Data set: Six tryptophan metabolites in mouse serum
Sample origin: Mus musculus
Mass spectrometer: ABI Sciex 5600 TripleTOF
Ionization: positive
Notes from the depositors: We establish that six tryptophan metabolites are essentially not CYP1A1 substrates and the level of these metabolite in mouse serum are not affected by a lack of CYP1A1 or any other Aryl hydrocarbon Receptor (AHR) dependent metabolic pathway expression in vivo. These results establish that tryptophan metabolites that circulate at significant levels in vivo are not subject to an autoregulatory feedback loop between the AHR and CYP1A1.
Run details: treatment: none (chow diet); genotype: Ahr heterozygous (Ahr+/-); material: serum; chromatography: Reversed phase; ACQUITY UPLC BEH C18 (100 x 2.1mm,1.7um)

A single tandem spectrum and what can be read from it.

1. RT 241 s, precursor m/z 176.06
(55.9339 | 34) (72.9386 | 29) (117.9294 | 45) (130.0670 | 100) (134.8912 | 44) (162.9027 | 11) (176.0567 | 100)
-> Likely inorganic or metal-containing ion. A better scan would help confirm this. Estimated probability 0.78.
